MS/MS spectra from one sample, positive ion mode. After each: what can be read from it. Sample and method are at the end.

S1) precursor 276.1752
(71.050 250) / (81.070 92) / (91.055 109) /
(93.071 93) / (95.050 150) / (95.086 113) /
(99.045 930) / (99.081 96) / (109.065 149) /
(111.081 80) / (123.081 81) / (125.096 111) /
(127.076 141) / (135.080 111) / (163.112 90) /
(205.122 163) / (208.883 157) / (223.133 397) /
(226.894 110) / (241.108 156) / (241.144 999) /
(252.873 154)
Tentative composition C20H22N+. This spectrum alone may not be enough to confirm it. Some main peaks are unassigned, so the spectrum may be mixed. Eluted at 2.8 min.

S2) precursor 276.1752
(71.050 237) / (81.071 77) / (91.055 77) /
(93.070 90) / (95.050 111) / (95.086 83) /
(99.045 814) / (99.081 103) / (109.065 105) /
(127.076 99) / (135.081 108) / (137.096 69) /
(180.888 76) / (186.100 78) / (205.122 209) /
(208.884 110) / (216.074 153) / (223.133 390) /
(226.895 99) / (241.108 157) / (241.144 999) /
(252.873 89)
Fragments with one fitting formula: 99.081 C6H11O+, 99.045 C5H7O2+, 95.086 C7H11+, 93.070 C7H9+, 91.055 C7H7+, 81.071 C6H9+, 71.050 C4H7O+. No formula scored well. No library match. Eluted at 2.8 min.

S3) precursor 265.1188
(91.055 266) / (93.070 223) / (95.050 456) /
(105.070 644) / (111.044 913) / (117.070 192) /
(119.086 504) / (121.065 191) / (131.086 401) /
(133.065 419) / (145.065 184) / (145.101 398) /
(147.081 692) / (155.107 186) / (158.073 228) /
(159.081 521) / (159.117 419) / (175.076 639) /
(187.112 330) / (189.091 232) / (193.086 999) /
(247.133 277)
Likely Phenylacetylglutamine, NC(=O)CCC(NC(=O)Cc1ccccc1)C(=O)O (C13H16N2O4, [M+H]+). This scan alone may not settle the call. Confidence 0.72. Eluted at 2.8 min.
Assigned peaks: 91.055 = C7H7+ benzyl/tropylium; 93.070 = C7H9+ (piece *Cc1ccccc1); 95.050 = C6H7O+; 105.070 = C8H9+; 111.044 = C6H7O2+; 117.070 = C9H9+; 119.086 = C9H11+; 121.065 = C8H9O+ (piece *C(=O)Cc1ccccc1); 131.086 = C10H11+; 133.065 = C9H9O+; 145.065 = C10H9O+; 145.101 = C11H13+; 147.081 = C10H11O+; 155.107 = C9H15O2+; 158.073 = C11H10O+•; 159.081 = C11H11O+; 159.117 = C12H15+; 175.076 = C11H11O2+; 189.091 = C12H13O2+; 193.086 = C11H13O3+
Ranked candidates for C13H16N2O4 [M+H]+: Phenylacetylglutamine, NC(=O)CCC(NC(=O)Cc1ccccc1)C(=O)O 72%; something else 28%

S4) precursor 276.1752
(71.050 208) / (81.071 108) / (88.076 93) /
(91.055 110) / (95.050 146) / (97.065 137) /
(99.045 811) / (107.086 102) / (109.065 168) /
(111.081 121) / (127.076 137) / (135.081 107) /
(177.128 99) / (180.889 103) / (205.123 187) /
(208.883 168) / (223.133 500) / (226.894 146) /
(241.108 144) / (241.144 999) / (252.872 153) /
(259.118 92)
Fragments with one fitting formula: 91.055 C7H7+, 88.076 C4H10NO+, 81.071 C6H9+, 71.050 C4H7O+. No formula scored well. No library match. Eluted at 2.8 min.

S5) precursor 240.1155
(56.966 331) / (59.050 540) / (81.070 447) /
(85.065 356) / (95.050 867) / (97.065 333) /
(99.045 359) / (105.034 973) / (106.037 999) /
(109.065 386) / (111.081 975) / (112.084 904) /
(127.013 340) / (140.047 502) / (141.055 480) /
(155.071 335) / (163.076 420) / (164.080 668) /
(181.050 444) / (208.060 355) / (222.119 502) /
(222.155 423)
Fragments with one fitting formula: 81.070 C6H9+, 59.050 C3H7O+. No formula scored well. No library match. Eluted at 2.8 min.

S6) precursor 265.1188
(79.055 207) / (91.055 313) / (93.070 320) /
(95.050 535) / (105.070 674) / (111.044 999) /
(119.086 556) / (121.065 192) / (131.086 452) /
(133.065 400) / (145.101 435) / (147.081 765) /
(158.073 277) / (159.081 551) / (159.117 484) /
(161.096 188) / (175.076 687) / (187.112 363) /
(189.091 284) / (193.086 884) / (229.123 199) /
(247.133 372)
Likely Phenylacetylglutamine, NC(=O)CCC(NC(=O)Cc1ccccc1)C(=O)O (C13H16N2O4, [M+H]+). Likely class: Carboxylic acids and derivatives. This scan alone may not settle the call. Confidence 0.72. Eluted at 2.8 min.
Assigned peaks: 79.055 = C6H7+ (piece *c1ccccc1); 91.055 = C7H7+ benzyl/tropylium; 93.070 = C7H9+ (piece *Cc1ccccc1); 95.050 = C6H7O+; 105.070 = C8H9+; 111.044 = C6H7O2+; 119.086 = C9H11+; 121.065 = C8H9O+ (piece *C(=O)Cc1ccccc1); 131.086 = C10H11+; 133.065 = C9H9O+; 145.101 = C11H13+; 147.081 = C10H11O+; 158.073 = C11H10O+•; 159.081 = C11H11O+; 159.117 = C12H15+; 161.096 = C11H13O+; 175.076 = C11H11O2+; 189.091 = C12H13O2+; 193.086 = C11H13O3+
Ranked candidates for C13H16N2O4 [M+H]+: Phenylacetylglutamine, NC(=O)CCC(NC(=O)Cc1ccccc1)C(=O)O 72%; something else 28%

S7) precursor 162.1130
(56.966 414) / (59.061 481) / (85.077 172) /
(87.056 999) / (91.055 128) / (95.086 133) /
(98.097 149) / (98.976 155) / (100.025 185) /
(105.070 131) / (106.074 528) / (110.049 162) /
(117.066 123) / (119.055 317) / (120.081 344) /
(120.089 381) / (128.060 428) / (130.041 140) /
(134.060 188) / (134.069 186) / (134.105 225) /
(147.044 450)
Tentative composition C7H16NO3+. Some main peaks are unassigned, so the spectrum may be mixed. Eluted at 2.8 min.

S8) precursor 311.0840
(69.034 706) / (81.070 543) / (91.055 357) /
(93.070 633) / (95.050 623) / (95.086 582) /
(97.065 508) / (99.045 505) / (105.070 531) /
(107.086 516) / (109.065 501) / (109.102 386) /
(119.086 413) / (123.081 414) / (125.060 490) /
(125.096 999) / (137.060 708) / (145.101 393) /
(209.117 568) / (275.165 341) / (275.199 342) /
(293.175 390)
Ranked ion formulas (unconfirmed): C18H16O3P+ (91% of fragment height); C19H16ClO2+ (91% of fragment height). Top candidate: [M+H]+ of C18H15O3P. Assuming C18H16O3P+: main product ions: 119.086 C9H11+, 107.086 C8H11+, 105.070 C8H9+, 93.070 C7H9+, 91.055 C7H7+, 81.070 C6H9+. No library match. Eluted at 2.8 min.

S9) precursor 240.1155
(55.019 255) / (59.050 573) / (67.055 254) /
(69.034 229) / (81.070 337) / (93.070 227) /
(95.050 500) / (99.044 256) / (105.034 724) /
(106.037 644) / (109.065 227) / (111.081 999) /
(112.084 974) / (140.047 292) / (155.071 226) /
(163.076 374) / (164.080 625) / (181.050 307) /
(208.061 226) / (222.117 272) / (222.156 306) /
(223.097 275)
Fragments with one fitting formula: 93.070 C7H9+, 81.070 C6H9+, 69.034 C4H5O+, 67.055 C5H7+, 59.050 C3H7O+, 55.019 C3H3O+. No formula scored well. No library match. Eluted at 2.8 min.

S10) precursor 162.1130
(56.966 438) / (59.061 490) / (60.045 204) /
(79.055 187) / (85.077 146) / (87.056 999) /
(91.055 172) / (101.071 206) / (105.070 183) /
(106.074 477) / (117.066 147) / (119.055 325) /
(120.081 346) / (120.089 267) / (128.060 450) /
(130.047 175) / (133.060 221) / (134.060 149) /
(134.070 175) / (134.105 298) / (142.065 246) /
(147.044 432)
Fragments with one fitting formula: 101.071 C4H9N2O+, 87.056 C3H7N2O+, 85.077 C4H9N2+, 60.045 C2H6NO+. No formula scored well. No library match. Eluted at 2.8 min.

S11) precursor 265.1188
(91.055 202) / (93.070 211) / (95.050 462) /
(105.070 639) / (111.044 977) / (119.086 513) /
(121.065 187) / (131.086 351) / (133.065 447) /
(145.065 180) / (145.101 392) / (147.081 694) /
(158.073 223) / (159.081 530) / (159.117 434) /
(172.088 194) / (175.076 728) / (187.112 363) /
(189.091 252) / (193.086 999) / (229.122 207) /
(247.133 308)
Likely Phenylacetylglutamine, NC(=O)CCC(NC(=O)Cc1ccccc1)C(=O)O (C13H16N2O4, [M+H]+). This scan alone may not settle the call. Confidence 0.72. Eluted at 2.8 min.
Assigned peaks: 91.055 = C7H7+ benzyl/tropylium; 93.070 = C7H9+ (piece *Cc1ccccc1); 95.050 = C6H7O+; 105.070 = C8H9+; 111.044 = C6H7O2+; 119.086 = C9H11+; 121.065 = C8H9O+ (piece *C(=O)Cc1ccccc1); 131.086 = C10H11+; 133.065 = C9H9O+; 145.065 = C10H9O+; 145.101 = C11H13+; 147.081 = C10H11O+; 158.073 = C11H10O+•; 159.081 = C11H11O+; 159.117 = C12H15+; 172.088 = C12H12O+•; 175.076 = C11H11O2+; 189.091 = C12H13O2+; 193.086 = C11H13O3+
Ranked candidates for C13H16N2O4 [M+H]+: Phenylacetylglutamine, NC(=O)CCC(NC(=O)Cc1ccccc1)C(=O)O 72%; something else 28%

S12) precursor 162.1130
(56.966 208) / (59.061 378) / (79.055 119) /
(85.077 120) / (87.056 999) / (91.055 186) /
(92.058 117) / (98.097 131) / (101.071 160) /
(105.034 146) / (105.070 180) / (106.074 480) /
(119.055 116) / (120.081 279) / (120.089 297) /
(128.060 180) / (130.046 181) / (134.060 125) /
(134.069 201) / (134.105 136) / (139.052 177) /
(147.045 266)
Losses from the precursor: CH2O2 + H2O to 98.097. Fragments with one fitting formula: 101.071 C4H9N2O+, 98.097 C6H12N+, 87.056 C3H7N2O+, 85.077 C4H9N2+. No formula scored well. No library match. Eluted at 2.8 min.

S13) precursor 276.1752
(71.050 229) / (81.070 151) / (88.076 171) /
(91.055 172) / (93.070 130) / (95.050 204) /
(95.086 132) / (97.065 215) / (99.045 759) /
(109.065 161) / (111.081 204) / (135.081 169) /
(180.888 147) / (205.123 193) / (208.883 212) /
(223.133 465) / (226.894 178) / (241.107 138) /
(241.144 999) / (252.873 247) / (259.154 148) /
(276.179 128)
Fragments with one fitting formula: 111.081 C7H11O+, 95.086 C7H11+, 93.070 C7H9+, 91.055 C7H7+, 88.076 C4H10NO+, 81.070 C6H9+, 71.050 C4H7O+. Often a marker: 91.055 (benzyl or tropylium); isomers are possible. No formula scored well. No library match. Eluted at 2.8 min.

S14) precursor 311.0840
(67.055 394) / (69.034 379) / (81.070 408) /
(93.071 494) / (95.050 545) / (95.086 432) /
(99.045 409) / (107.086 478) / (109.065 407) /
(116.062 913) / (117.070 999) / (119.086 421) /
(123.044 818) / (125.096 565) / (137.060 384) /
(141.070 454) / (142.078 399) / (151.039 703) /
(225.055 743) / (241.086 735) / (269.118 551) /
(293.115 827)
Fragments with one fitting formula: 141.070 C11H9+, 119.086 C9H11+, 117.070 C9H9+, 107.086 C8H11+, 95.086 C7H11+, 95.050 C6H7O+, 93.071 C7H9+, 81.070 C6H9+, 69.034 C4H5O+, 67.055 C5H7+. No formula scored well. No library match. Eluted at 2.8 min.

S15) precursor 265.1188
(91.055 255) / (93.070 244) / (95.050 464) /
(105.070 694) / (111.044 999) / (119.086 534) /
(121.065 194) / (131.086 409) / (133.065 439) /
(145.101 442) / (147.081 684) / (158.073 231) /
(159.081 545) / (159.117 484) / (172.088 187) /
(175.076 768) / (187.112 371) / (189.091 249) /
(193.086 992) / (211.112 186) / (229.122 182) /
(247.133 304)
Likely Phenylacetylglutamine, NC(=O)CCC(NC(=O)Cc1ccccc1)C(=O)O (C13H16N2O4, [M+H]+). Likely class: Carboxylic acids and derivatives. This scan alone may not settle the call. Confidence 0.72. Eluted at 2.8 min.
Assigned peaks: 91.055 = C7H7+ benzyl/tropylium; 93.070 = C7H9+ (piece *Cc1ccccc1); 95.050 = C6H7O+; 105.070 = C8H9+; 111.044 = C6H7O2+; 119.086 = C9H11+; 121.065 = C8H9O+ (piece *C(=O)Cc1ccccc1); 131.086 = C10H11+; 133.065 = C9H9O+; 145.101 = C11H13+; 147.081 = C10H11O+; 158.073 = C11H10O+•; 159.081 = C11H11O+; 159.117 = C12H15+; 172.088 = C12H12O+•; 175.076 = C11H11O2+; 189.091 = C12H13O2+; 193.086 = C11H13O3+
Ranked candidates for C13H16N2O4 [M+H]+: Phenylacetylglutamine, NC(=O)CCC(NC(=O)Cc1ccccc1)C(=O)O 72%; something else 28%

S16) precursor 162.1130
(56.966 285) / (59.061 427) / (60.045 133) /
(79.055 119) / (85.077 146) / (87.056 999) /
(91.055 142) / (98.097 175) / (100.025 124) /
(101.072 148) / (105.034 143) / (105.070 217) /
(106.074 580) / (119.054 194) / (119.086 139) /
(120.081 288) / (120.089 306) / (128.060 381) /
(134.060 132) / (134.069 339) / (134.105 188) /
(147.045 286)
Tentative composition C7H16NO3+. Some main peaks are unassigned, so the spectrum may be mixed. Eluted at 2.8 min.

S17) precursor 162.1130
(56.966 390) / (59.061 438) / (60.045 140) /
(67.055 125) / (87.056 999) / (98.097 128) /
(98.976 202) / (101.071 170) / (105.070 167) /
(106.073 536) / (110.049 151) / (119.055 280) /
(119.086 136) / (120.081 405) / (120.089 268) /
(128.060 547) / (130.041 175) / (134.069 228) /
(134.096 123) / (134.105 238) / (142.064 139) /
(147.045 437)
Tentative composition C7H16NO3+. This scan alone may not settle the call. Some main peaks are unassigned, so the spectrum may be mixed. Eluted at 2.8 min.

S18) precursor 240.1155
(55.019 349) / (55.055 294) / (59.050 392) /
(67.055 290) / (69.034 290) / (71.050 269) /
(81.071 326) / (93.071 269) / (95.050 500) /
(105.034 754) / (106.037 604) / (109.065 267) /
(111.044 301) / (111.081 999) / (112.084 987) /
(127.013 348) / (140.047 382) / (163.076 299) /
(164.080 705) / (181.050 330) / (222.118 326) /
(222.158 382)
Fragments with one fitting formula: 95.050 C6H7O+, 93.071 C7H9+, 81.071 C6H9+, 71.050 C4H7O+, 69.034 C4H5O+, 67.055 C5H7+, 59.050 C3H7O+, 55.055 C4H7+, 55.019 C3H3O+. No formula scored well. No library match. Eluted at 2.8 min.

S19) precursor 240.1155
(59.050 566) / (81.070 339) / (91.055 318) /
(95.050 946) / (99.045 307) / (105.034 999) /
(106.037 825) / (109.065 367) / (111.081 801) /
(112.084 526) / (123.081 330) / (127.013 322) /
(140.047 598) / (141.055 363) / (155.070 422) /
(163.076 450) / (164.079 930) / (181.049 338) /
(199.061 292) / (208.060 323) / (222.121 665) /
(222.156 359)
Fragments with one fitting formula: 91.055 C7H7+, 81.070 C6H9+, 59.050 C3H7O+. Often a marker: 91.055 (benzyl or tropylium); isomers are possible. No formula scored well. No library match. Eluted at 2.8 min.

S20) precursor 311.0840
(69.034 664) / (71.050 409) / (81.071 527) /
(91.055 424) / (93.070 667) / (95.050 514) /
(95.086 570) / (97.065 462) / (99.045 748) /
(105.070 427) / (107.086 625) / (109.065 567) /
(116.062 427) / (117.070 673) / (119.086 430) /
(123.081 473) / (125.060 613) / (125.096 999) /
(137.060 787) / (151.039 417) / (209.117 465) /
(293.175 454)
Ranked ion formulas (unconfirmed): C18H16O3P+ (91% of fragment height); C19H16ClO2+ (91% of fragment height). Top candidate: [M+H]+ of C18H15O3P. Assuming C18H16O3P+: assigned ions: 119.086 C9H11+, 117.070 C9H9+, 107.086 C8H11+, 105.070 C8H9+, 93.070 C7H9+, 91.055 C7H7+, 81.071 C6H9+. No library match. Eluted at 2.8 min.

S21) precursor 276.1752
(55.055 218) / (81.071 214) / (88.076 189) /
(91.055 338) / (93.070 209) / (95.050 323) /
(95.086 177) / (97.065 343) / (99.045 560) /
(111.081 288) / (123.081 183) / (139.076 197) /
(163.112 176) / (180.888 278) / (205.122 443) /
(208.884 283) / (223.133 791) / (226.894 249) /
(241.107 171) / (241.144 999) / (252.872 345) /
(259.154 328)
Fragments with one fitting formula: 95.086 C7H11+, 93.070 C7H9+, 91.055 C7H7+, 88.076 C4H10NO+, 81.071 C6H9+, 55.055 C4H7+. Often a marker: 91.055 (benzyl or tropylium); isomers are possible. No formula scored well. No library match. Eluted at 2.8 min.

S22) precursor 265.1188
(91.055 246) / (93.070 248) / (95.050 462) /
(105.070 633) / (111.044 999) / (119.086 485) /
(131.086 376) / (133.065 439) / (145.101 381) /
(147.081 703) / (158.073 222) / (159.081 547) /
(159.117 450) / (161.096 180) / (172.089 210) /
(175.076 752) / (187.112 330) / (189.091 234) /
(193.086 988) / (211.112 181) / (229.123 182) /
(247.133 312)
Likely Phenylacetylglutamine, NC(=O)CCC(NC(=O)Cc1ccccc1)C(=O)O (C13H16N2O4, [M+H]+). Likely class: Carboxylic acids and derivatives. This scan alone may not settle the call. Confidence 0.72. Eluted at 2.8 min.
Assigned peaks: 91.055 = C7H7+ benzyl/tropylium; 93.070 = C7H9+ (piece *Cc1ccccc1); 95.050 = C6H7O+; 105.070 = C8H9+; 111.044 = C6H7O2+; 119.086 = C9H11+; 131.086 = C10H11+; 133.065 = C9H9O+; 145.101 = C11H13+; 147.081 = C10H11O+; 158.073 = C11H10O+•; 159.081 = C11H11O+; 159.117 = C12H15+; 161.096 = C11H13O+; 172.089 = C12H12O+•; 175.076 = C11H11O2+; 189.091 = C12H13O2+; 193.086 = C11H13O3+
Ranked candidates for C13H16N2O4 [M+H]+: Phenylacetylglutamine, NC(=O)CCC(NC(=O)Cc1ccccc1)C(=O)O 72%; something else 28%

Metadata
Source given for the study: chemicals
Acquired on: Q Exactive Plus
Dose: 10 uM
Setting: Bench surface
Material: carnitine
Time: 45 min
Title: Swabbing Project Massive Documents data
MassIVE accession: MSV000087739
